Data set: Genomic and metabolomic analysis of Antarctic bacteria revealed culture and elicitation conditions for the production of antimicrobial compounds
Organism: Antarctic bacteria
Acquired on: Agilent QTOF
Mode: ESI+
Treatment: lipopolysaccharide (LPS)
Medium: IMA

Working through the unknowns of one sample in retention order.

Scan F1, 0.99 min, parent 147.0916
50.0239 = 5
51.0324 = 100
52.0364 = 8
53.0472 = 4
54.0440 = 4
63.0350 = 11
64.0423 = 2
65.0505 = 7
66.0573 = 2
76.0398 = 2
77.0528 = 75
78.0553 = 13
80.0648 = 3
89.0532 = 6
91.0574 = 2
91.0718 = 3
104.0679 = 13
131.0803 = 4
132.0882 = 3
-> The ion is C9H11N2+. A better scan would help confirm this. Some main peaks are unassigned, so the spectrum may be mixed.

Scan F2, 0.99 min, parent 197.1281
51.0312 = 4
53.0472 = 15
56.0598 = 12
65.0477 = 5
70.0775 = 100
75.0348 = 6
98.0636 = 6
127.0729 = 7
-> C10H17N2O2+; most likely C10H16N2O2 as [M+H]+. No structure assigned. A better scan would help confirm this. Estimated probability 0.72.

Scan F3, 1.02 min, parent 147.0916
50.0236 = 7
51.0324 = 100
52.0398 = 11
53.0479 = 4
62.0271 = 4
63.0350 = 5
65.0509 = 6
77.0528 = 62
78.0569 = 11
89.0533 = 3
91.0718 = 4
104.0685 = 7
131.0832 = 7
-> Ion formula probably C9H11N2+. A better scan would help confirm this. Some main peaks are unassigned, so the spectrum may be mixed.

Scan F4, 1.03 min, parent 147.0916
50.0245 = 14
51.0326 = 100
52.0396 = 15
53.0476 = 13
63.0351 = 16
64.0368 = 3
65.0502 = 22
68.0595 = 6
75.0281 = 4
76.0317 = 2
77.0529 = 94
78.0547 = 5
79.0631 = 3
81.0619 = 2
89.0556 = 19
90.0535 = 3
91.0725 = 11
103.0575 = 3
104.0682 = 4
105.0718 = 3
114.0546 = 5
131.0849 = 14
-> Ion formula probably C9H11N2+. A better scan would help confirm this. Some main peaks are unassigned, so the spectrum may be mixed.

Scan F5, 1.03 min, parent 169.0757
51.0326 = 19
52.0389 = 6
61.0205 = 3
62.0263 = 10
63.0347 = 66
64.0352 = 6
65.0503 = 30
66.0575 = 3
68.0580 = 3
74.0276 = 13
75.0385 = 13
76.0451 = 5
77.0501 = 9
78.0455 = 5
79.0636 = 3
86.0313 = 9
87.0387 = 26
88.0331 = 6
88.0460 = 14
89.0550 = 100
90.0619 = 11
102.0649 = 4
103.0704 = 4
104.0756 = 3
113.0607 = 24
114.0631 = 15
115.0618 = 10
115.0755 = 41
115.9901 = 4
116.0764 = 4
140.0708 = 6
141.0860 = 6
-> The ion is C11H9N2+. A better scan would help confirm this. Some main peaks are unassigned, so the spectrum may be mixed.

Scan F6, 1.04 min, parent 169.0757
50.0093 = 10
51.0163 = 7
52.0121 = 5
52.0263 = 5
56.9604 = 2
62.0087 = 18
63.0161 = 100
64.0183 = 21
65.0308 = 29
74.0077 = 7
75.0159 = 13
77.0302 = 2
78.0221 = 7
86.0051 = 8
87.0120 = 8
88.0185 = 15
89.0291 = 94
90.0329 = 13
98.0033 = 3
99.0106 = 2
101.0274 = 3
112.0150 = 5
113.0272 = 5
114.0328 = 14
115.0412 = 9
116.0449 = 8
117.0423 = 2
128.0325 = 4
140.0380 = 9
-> The ion is C11H9N2+. A better scan would help confirm this. Some main peaks are unassigned, so the spectrum may be mixed.

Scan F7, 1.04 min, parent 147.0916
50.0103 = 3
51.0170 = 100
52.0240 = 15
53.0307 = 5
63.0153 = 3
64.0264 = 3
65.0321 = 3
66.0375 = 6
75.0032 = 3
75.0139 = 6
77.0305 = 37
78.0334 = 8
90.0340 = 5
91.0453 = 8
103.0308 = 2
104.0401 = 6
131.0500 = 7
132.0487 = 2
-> Ion formula probably C9H11N2+. Some main peaks are unassigned, so the spectrum may be mixed.

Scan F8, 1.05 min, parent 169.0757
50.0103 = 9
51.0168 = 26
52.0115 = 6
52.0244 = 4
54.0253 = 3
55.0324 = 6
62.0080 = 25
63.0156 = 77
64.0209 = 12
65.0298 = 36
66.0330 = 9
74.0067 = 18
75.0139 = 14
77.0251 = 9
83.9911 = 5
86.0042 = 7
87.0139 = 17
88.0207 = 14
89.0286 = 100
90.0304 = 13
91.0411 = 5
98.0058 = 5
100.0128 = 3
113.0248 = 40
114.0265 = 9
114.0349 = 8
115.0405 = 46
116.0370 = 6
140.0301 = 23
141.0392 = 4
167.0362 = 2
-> The ion is C11H9N2+. A better scan would help confirm this. Some main peaks are unassigned, so the spectrum may be mixed.
